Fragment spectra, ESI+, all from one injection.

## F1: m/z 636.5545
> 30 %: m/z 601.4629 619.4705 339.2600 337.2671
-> Tentative composition C39H74NO5+. This scan alone may not settle the call. Some main peaks are unassigned, so the spectrum may be mixed. Elutes at 22.5 min.

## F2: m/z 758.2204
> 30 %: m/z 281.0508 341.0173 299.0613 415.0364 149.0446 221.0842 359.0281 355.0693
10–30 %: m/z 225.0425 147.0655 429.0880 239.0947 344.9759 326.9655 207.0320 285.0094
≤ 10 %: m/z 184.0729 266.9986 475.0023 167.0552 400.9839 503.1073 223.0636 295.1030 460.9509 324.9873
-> By mass alone: 149.0446 C5H9O5+, 147.0655 C6H11O4+. Elutes at 22.6 min.

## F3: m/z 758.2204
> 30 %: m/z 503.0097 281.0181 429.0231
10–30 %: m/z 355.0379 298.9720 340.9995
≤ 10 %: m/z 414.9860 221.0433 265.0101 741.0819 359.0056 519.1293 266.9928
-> Likely siloxane background ion. This scan alone may not settle the call. Estimated probability 0.93. Elutes at 22.6 min.

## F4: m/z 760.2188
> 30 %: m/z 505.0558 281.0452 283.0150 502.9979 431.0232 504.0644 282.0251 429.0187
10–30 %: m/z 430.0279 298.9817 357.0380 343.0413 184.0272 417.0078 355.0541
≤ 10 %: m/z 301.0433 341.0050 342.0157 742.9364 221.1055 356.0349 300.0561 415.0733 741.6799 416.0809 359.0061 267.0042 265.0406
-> Likely siloxane background ion. This scan alone may not settle the call. Estimated probability 0.93. Elutes at 22.6 min.

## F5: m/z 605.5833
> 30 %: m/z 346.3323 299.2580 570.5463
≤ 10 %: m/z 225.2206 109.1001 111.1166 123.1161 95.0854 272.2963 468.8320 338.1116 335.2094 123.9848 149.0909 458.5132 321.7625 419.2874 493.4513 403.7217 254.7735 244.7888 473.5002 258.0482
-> Mass differences fit H2O + NH3 to 570.5463. By mass alone: 111.1166 C8H15+, 95.0854 C7H11+. Elutes at 22.6 min.

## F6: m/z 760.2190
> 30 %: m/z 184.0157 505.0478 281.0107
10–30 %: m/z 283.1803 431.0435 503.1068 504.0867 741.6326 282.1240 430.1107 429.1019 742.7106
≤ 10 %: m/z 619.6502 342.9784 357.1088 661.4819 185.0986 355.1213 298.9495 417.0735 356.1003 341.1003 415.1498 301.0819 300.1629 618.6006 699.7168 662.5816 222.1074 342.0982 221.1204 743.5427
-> Likely siloxane background ion. This scan alone may not settle the call. Estimated probability 0.93. Elutes at 22.8 min.

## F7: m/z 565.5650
> 30 %: m/z 310.3101 [C20H40NO+] 282.2790 [C18H36NO+] 299.3056 [C18H39N2O+] 327.3367 [C20H43N2O+]
10–30 %: m/z 281.2951 [C18H37N2+] 309.3264 [C20H41N2+]
-> [M+H]+ of C36H72N2O2; probably N-[2-(hexadecanoylamino)ethyl]octadecanamide, CCCCCCCCCCCCCCCCCC(=O)NCCNC(=O)CCCCCCCCCCCCCCC or a near isomer. Likely class: Fatty Acyls. Estimated probability 0.73. Elutes at 22.8 min.
Candidates for C36H72N2O2 [M+H]+, with the chance of each: N-[2-(hexadecanoylamino)ethyl]octadecanamide, CCCCCCCCCCCCCCCCCC(=O)NCCNC(=O)CCCCCCCCCCCCCCC 0.73 | not listed 0.27

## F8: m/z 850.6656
> 30 %: m/z 184.0275 [C8H9O3P+•]
≤ 10 %: m/z 564.4123 184.8076 791.5096
-> Tentatively the lipid PC 42:3 (C50H94NO8P, [M+H-H2O]+). Estimated probability 0.59. Elutes at 22.9 min.

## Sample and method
Acquired on: LTQ Velos ETD
Run type: pooled QC
Method: LC-MS/MS lipidomics positive mode
Project: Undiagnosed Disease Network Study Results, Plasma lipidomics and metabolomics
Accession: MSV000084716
